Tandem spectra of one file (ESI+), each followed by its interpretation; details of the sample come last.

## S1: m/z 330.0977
312.1559 | 12; 261.0548 | 6; 225.1237 | 6; 217.1297 | 23; 211.1080 | 5; 197.1286 | 34; 183.1493 | 5; 182.0449 | 100 "C8H8NO4+"; 154.0499 | 5 "C7H8NO3+"; 149.0599 | 18 "C9H9O2+"; 131.0492 | 95 "C9H7O+"; 107.0492 | 22 "C7H7O+"; 106.0499 | 31 "C3H8NO3+"; 103.0543 | 50 "C8H7+"
Interpretation: Tentative composition C17H16NO6+. Retention time: 1.5 min.

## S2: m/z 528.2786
528.2780 | 100 "precursor"; 483.3405 | 2; 469.2285 | 2; 440.3345 | 3; 423.3080 | 4; 416.1969 | 5; 415.1940 | 50 "C16H27N6O7+"; 397.1836 | 4 "C16H25N6O6+"; 396.2802 | 13; 395.2770 | 30 "C19H35N6O3+"; 380.1570 | 5 "C16H22N5O6+"; 354.2587 | 4; 353.2550 | 9; 288.2032 | 3 "C12H26N5O3+"; 271.1767 | 7 "C12H23N4O3+"; 256.1406 | 2 "C10H18N5O3+"; 241.0821 | 4 "C10H13N2O5+"; 229.1549 | 5 "C11H21N2O3+"; 214.1188 | 4 "C9H16N3O3+"; 175.1191 | 2 "C6H15N4O2+"; 129.1022 | 2; 115.0867 | 2 "C5H11N2O+"
Interpretation: Tentative composition C22H38N7O8+. A better scan would help confirm this. Retention time: 1.8 min.

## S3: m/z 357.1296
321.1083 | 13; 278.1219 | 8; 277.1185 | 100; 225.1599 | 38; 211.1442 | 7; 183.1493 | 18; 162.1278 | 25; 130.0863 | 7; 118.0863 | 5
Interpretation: Neutral losses: 2 H2O to 321.1083. Formula candidates: C15H21N2O8+ (score 0.70, explains 92%). Top candidate: [M+H]+ of C15H20N2O8. If C15H21N2O8+: fragments: 321.1083 C15H17N2O6+, 277.1185 C14H17N2O4+, 225.1599 C12H21N2O2+, 211.1442 C11H19N2O2+, 162.1278 C11H16N+, 130.0863 C6H12NO2+, 118.0863 C5H12NO2+. Retention time: 1.4 min.

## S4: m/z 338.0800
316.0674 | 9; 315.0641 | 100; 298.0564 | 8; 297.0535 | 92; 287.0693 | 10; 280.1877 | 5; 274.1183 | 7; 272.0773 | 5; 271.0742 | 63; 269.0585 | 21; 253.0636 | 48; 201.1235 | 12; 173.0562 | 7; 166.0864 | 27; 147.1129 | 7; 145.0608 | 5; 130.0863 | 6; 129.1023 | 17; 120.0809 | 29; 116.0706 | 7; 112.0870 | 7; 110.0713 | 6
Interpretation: Low-mass fragments fit 173.0562 C6H9N2O4+, 130.0863 C6H12NO2+, 116.0706 C5H10NO2+, 112.0870 C5H10N3+, 110.0713 C5H8N3+. Retention time: 1.5 min.

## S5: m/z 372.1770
240.1821 | 9; 225.1237 | 12 "C11H17N2O3+"; 198.1321 | 5; 197.1286 | 78 "C10H17N2O2+"; 148.0605 | 100 "C5H10NO4+"; 141.0660 | 4 "C6H9N2O2+"; 130.0500 | 34 "C5H8NO3+"; 129.1023 | 7; 129.0659 | 6 "C5H9N2O2+"; 102.0551 | 30 "C4H8NO2+"
Interpretation: Ion C16H26N3O7+, likely [M+H]+ of C16H25N3O7; structure open. Likely class: Polypeptides. Retention time: 1.8 min.
Candidates for C16H25N3O7 [M+H]+, with the chance of each: CC(C)CC(NC(=O)C1CCC(=O)N1)C(=O)NC(CCC(=O)O)C(=O)O (in silico), p=11% | CCC(C)C(NC(=O)C1CCC(=O)N1)C(=O)NC(CCC(=O)O)C(=O)O (in silico), p=3% | not listed, p=86%

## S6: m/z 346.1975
346.1971 | 6 "precursor"; 248.1328 | 6; 247.1291 | 100 "C10H19N2O5+"; 229.1187 | 5 "C10H17N2O4+"; 215.1029 | 15 "C9H15N2O4+"; 201.1235 | 27 "C9H17N2O3+"; 132.1020 | 9 "C6H14NO2+"
Interpretation: Tentatively Ile-Asp-Val, CCC(C)C(N)C(=O)NC(CC(=O)O)C(=O)NC(C(=O)O)C(C)C or a related isomer (C15H27N3O6, [M+H]+). Likely class: Polypeptides. Retention time: 1.7 min.

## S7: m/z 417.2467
417.2461 | 100 "precursor"; 399.2354 | 5 "C17H31N6O5+"; 369.2237 | 3 "C16H29N6O4+"; 305.1651 | 3; 304.1617 | 66 "C11H22N5O5+"; 286.1515 | 10 "C11H20N5O4+"; 271.1765 | 10 "C12H23N4O3+"; 175.1191 | 5 "C6H15N4O2+"; 140.0819 | 6 "C6H10N3O+"; 130.0500 | 5 "C5H8NO3+"; 129.1023 | 6; 115.0867 | 3 "C5H11N2O+"
Interpretation: Tentative composition C17H33N6O6+. Retention time: 1.4 min.

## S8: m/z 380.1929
380.1933 | 32 "precursor"; 267.1089 | 8 "C11H15N4O4+"; 250.1022 | 5; 249.0984 | 100 "C11H13N4O3+"; 221.1035 | 53 "C10H13N4O2+"; 176.0819 | 5 "C9H10N3O+"; 110.0713 | 8 "C5H8N3+"
Interpretation: Ion C17H26N5O5+, likely [M+H]+ of C17H25N5O5; structure open. Likely class: Polypeptides. Retention time: 1.7 min.

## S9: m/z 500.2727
500.2725 | 56 "precursor"; 482.2617 | 9 "C22H36N5O7+"; 387.1873 | 14 "C16H27N4O7+"; 369.1767 | 4 "C16H25N4O6+"; 260.1971 | 17 "C12H26N3O3+"; 243.1706 | 4 "C12H23N2O3+"; 240.1344 | 5 "C11H18N3O3+"; 130.1057 | 4; 129.1023 | 100
Interpretation: Tentative composition C22H38N5O8+. Retention time: 1.7 min.

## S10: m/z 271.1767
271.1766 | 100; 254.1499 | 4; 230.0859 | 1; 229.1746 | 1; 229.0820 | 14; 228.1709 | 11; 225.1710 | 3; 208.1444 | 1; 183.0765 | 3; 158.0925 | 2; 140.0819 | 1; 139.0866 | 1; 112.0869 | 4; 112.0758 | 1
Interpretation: Neutral losses: NH3 to 254.1499, HNCO to 228.1709, CH2O2 to 225.1710. Low-mass fragments fit 158.0925 C6H12N3O2+, 140.0819 C6H10N3O+, 139.0866 C7H11N2O+, 112.0869 C5H10N3+, 112.0758 C6H10NO+. Retention time: 1.7 min.

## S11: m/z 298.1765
298.1764 | 75 "precursor"; 224.1478 | 5; 223.1443 | 73 "C12H19N2O2+"; 201.1234 | 35 "C9H17N2O3+"; 196.1527 | 6; 195.1493 | 83 "C11H19N2O+"; 168.1577 | 7; 167.1544 | 100 "C10H19N2+"
Interpretation: Tentative composition C14H24N3O4+. Retention time: 1.5 min.

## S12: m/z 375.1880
375.1881 | 100 "precursor"; 357.1773 | 12 "C15H25N4O6+"; 313.1872 | 10 "C14H25N4O4+"; 295.1768 | 11 "C14H23N4O3+"; 287.1718 | 29 "C12H23N4O4+"; 285.1929 | 3 "C13H25N4O3+"; 262.1036 | 24 "C9H16N3O6+"; 251.1868 | 3 "C13H23N4O+"; 244.0930 | 4 "C9H14N3O5+"; 227.1395 | 5 "C11H19N2O3+"; 217.0822 | 3 "C8H13N2O5+"; 190.1226 | 3 "C12H16NO+"; 174.0873 | 6 "C6H12N3O3+"; 156.1134 | 4 "C7H14N3O+"; 147.1129 | 5 "C6H15N2O2+"; 138.0664 | 3 "C6H8N3O+"; 134.0449 | 3 "C4H8NO4+"; 130.0865 | 4 "C6H12NO2+"; 129.1023 | 7; 128.0820 | 3 "C5H10N3O+"; 116.0707 | 3 "C5H10NO2+"; 110.0714 | 4 "C5H8N3+"
Interpretation: Tentative composition C15H27N4O7+. Retention time: 1.6 min.

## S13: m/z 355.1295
355.1293 | 100 "precursor"; 281.0772 | 3; 237.0874 | 2 "C11H13N2O4+"; 192.0851 | 2; 191.0817 | 36 "C10H11N2O2+"; 183.1493 | 2 "C10H19N2O+"; 182.0450 | 10 "C8H8NO4+"; 162.0761 | 2 "C6H12NO4+"; 156.0771 | 2; 146.0449 | 8 "C5H8NO4+"; 130.0864 | 2 "C6H12NO2+"; 129.1023 | 3; 128.1072 | 2 "C7H14NO+"; 116.0707 | 3 "C5H10NO2+"; 110.0714 | 3
Interpretation: Tentative composition C14H24N2NaO5S+. Another ion of the same compound would help confirm this. Retention time: 1.7 min.

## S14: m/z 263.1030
263.1028 | 4 "precursor"; 246.0959 | 6; 245.0923 | 100 "C13H13N2O3+"; 203.0816 | 63 "C11H11N2O2+"; 175.0867 | 23 "C10H11N2O+"; 130.0652 | 8 "C9H8N+"; 120.0809 | 5; 116.0707 | 6 "C5H10NO2+"
Interpretation: Tentatively O=C(O)CC1NC(=O)C(Cc2ccccc2)NC1=O or a related isomer (C13H14N2O4, [M+H]+). Likely class: Carboxylic acids and derivatives. Retention time: 1.8 min.
Candidates for C13H14N2O4 [M+H]+, with the chance of each: O=C(O)CC1NC(=O)C(Cc2ccccc2)NC1=O, p=65% | not listed, p=35%

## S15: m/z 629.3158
629.3164 | 100 "precursor"; 611.3043 | 10 "C27H43N6O10+"; 499.2499 | 9 "C21H35N6O8+"; 482.2614 | 42; 464.2505 | 22; 454.2652 | 10; 436.2553 | 11; 369.1765 | 13; 354.2216 | 10; 353.2184 | 61; 351.1665 | 66; 335.2082 | 69 "C17H27N4O3+"; 284.1606 | 13 "C13H22N3O4+"; 259.0928 | 39 "C10H15N2O6+"; 243.1343 | 50 "C11H19N2O4+"; 241.0818 | 13 "C10H13N2O5+"; 240.1345 | 56 "C11H18N3O3+"; 222.1237 | 22 "C11H16N3O2+"; 215.1392 | 21 "C10H19N2O3+"; 171.0764 | 16 "C7H11N2O3+"; 129.1023 | 49; 110.0712 | 10 "C5H8N3+"
Interpretation: Ion C27H45N6O11+, likely [M+H]+ of C27H44N6O11; structure open. Retention time: 1.7 min.

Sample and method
Source: Kitasatospora sp. OK780
Instrument: Q Exactive
Run details: material: culture supernatant; strain: Kitasatospora sp. OK780; medium: R2A; extract: methanol-water (1:1); method: C18 reverse phase, positive mode, Q Exactive
Project: Populus trees 153 microbial isolates
Repository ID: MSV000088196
